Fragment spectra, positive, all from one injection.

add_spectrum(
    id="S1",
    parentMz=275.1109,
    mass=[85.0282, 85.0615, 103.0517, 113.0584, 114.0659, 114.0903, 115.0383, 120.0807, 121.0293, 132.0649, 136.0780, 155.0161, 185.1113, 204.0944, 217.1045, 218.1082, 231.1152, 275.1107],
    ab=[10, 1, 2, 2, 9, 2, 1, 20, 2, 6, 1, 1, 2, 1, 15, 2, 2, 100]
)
Low-mass fragments fit 120.0807 C8H10N+, 85.0282 C4H5O2+. Possible markers: 120.0807 (phenylalanine immonium). Observed at 32 s.

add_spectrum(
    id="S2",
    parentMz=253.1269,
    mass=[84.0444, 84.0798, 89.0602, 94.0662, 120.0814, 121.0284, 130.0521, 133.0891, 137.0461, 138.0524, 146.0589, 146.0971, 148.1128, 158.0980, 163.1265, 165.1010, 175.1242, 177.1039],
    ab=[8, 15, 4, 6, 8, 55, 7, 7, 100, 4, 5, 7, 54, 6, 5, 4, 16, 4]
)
Low-mass fragments fit 84.0444 C4H6NO+. Observed at 36 s.

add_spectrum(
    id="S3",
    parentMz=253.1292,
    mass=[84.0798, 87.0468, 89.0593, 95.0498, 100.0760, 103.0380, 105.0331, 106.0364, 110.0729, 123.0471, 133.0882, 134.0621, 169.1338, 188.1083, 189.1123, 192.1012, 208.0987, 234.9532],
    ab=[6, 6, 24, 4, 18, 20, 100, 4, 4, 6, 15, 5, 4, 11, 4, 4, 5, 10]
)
Tentative composition C10H21O7+. Observed at 64 s.
Possible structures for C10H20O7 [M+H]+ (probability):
0.16 O=C(CO)OCCOCCOCCOCCO
0.84 not listed
Assigned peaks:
105.0331: C7H5O+
95.0498: C6H7O+
89.0593: C4H9O2+

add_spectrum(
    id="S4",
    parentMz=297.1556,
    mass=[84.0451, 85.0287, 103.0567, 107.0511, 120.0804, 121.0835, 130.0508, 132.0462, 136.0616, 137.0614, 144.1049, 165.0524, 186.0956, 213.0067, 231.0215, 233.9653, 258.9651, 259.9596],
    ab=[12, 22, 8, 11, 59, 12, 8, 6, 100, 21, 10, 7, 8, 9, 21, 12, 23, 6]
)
Low-mass fragments fit 130.0508 C5H8NO3+, 85.0287 C4H5O2+, 84.0451 C4H6NO+. Observed at 73 s.

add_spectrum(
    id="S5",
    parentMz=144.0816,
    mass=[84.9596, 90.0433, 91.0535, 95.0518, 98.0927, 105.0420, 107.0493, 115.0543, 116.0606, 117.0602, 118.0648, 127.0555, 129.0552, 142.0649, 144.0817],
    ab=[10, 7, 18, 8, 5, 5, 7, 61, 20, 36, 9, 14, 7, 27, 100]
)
Tentative composition C10H10N+. Another ion of the same compound would help confirm this. Observed at 83 s.

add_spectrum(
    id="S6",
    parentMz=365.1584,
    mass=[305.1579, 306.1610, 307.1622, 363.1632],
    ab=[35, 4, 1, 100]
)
Tentative composition C14H30KO8+. Another ion of the same compound would help confirm this. Some main peaks are unassigned, so the spectrum may be mixed. Observed at 157 s.

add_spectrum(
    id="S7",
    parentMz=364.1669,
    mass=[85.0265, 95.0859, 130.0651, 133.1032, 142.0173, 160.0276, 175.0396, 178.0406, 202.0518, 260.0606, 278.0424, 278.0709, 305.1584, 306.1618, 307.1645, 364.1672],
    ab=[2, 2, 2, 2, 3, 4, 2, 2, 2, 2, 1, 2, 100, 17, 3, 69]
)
Tentative composition C21H22N3O3+. Observed at 160 s.

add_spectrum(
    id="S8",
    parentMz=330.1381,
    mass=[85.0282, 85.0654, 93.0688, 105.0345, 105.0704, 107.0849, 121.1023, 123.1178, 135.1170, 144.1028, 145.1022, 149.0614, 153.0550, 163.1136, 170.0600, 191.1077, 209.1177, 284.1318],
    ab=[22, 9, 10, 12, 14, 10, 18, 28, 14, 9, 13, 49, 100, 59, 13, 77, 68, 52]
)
Ion C15H24NO5S+, likely [M+H]+ of C15H23NO5S; structure open. Likely class: Carboxylic acids and derivatives. Observed at 200 s.
Assigned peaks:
284.1318: C14H22NO3S+ (loss of CH2O2)
209.1177: C12H17O3+
191.1077: C12H15O2+
170.0600: C11H8NO+
153.0550: C8H9O3+
145.1022: C11H13+
144.1028: C7H14NO2+
135.1170: C10H15+
123.1178: C9H15+
121.1023: C9H13+
105.0704: C8H9+
105.0345: C7H5O+
85.0654: C5H9O+
85.0282: C4H5O2+

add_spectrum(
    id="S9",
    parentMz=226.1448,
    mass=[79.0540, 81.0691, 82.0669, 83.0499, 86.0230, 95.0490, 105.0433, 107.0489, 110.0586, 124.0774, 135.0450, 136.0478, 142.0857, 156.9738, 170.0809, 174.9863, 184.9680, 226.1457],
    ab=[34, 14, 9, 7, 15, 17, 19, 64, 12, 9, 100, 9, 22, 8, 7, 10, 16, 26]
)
Tentative composition C12H20NO3+. The call may need more than this one scan. Observed at 223 s.

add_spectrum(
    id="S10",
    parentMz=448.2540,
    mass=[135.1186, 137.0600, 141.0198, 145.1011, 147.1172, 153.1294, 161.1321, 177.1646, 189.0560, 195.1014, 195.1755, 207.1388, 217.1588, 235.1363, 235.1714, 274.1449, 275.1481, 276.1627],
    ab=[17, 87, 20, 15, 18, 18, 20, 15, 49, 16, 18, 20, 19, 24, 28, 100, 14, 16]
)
Low-mass fragments fit 147.1172 C11H15+, 145.1011 C11H13+. Observed at 230 s.

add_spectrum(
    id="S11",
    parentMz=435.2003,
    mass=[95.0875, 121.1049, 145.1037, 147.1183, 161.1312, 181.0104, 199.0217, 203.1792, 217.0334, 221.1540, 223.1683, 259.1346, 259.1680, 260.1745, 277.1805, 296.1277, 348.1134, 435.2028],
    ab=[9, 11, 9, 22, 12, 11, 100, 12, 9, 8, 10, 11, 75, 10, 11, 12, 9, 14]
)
Ion C21H32NaO8+, likely [M+Na]+ of C21H32O8; structure open. Observed at 255 s.
Assigned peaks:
435.2028: precursor
296.1277: C15H20O6+•
277.1805: C17H25O3+
259.1680: C15H24NaO2+
259.1346: C16H19O3+
223.1683: C12H24NaO2+
221.1540: C14H21O2+
217.0334: C6H10NaO7+
203.1792: C15H23+
199.0217: C6H8NaO6+
181.0104: C6H6NaO5+

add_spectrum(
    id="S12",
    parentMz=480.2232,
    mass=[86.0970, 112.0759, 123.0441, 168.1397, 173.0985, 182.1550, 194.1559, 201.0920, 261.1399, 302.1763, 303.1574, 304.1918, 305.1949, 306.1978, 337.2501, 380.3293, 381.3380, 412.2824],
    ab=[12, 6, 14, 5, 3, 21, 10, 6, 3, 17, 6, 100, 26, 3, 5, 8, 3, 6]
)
Ion C24H34NO9+, likely [M+H]+ of C24H33NO9; structure open. Observed at 263 s.
Assigned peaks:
304.1918: C18H26NO3+
302.1763: C18H24NO3+
201.0920: C13H13O2+
182.1550: C11H20NO+
168.1397: C10H18NO+
123.0441: C7H7O2+
112.0759: C6H10NO+
86.0970: C5H12N+

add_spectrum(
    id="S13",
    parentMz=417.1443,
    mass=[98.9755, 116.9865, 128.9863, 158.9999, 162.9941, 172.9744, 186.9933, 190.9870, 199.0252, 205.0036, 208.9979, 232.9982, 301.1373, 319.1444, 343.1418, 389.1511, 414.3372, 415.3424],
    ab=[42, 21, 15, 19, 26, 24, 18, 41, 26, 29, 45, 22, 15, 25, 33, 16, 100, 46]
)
Reads as metal adduct ion. Observed at 269 s.

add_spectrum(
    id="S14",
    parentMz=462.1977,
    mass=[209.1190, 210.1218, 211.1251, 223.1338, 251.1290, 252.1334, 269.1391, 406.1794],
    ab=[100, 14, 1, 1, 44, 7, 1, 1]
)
Ion C20H32NO11+, likely [M+NH4]+ of C20H28O11; structure open. Observed at 282 s.

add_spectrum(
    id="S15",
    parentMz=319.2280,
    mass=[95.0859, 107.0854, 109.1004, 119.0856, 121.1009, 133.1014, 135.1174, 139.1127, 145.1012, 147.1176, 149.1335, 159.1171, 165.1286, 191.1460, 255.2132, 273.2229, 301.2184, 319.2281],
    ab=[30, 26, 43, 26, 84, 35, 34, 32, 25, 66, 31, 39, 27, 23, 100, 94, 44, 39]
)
Ion C20H31O3+, likely [M+H]+ of C20H30O3; structure open. Likely class: Prenol lipids. Observed at 300 s.
Possible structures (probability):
0.23 Isosteviol, CC12CCC3C(CCC4C(C)(C(=O)O)CCCC34C)(CC1=O)C2 as [M+H]+
0.12 Steviol, C=C1CC23CCC4C(C)(C(=O)O)CCCC4(C)C2CCC1(O)C3 as [M+H]+
0.08 C=C1CCC2C(C)(C(=O)O)CCCC2(C)C1CCC(=CCO)CO as [M+H-H2O]+
0.57 not listed
Assigned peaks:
319.2281: precursor
301.2184: C20H29O2+ (loss of H2O)
273.2229: C19H29O+ (loss of CH2O2)
165.1286: C11H17O+
159.1171: C12H15+
149.1335: C11H17+
147.1176: C11H15+
145.1012: C11H13+
139.1127: C9H15O+
135.1174: C10H15+
133.1014: C10H13+
121.1009: C9H13+
119.0856: C9H11+
107.0854: C8H11+
95.0859: C7H11+

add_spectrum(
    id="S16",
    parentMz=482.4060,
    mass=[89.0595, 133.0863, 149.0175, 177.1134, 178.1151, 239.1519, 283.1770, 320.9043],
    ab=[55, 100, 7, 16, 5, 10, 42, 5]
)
Ion C25H56NO7+, likely [M+NH4]+ of C25H52O7; structure open. Likely class: Organooxygen compounds. Observed at 458 s.
Possible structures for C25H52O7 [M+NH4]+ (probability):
0.27 CCCCCCCCCCCCCOCCOCCOCCOCCOCCOCCO
0.08 CCCCCCCCCCCC(C)OCCOCCOCCOCCOCCOCCO (in silico)
0.65 not listed
Assigned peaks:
283.1770: C12H27O7+

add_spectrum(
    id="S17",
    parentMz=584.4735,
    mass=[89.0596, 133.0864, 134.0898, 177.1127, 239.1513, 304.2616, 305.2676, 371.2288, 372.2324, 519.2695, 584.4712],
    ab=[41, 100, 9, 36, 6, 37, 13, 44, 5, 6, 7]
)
[M+NH4]+ of C30H62O9; a weak lead is CCCCCCCCCCCCCCOCCOCCOCCOCCOCCOCCOCCOCCO or something close to it. Likely class: Organooxygen compounds. Observed at 479 s.
Possible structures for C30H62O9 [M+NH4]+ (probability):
0.57 CCCCCCCCCCCCCCOCCOCCOCCOCCOCCOCCOCCOCCO
0.43 not listed
Assigned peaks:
584.4712: precursor
371.2288: C16H35O9+
177.1127: C8H17O4+
133.0864: C6H13O3+
89.0596: C4H9O2+

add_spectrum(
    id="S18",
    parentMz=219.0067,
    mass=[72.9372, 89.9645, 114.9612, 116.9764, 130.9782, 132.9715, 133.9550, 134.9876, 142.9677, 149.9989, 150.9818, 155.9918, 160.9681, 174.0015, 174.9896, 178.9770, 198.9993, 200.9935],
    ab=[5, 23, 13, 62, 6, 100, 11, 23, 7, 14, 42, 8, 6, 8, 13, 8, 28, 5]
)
Reads as inorganic or metal-containing ion. Observed at 752 s.

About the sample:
Source: Homo sapiens
Acquired on: impact
Study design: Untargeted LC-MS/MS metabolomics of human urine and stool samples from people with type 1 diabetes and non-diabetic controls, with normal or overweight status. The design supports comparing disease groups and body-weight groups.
Clinical group: type 1 diabetes
Method: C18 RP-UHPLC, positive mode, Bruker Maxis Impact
Material: Urine
Project: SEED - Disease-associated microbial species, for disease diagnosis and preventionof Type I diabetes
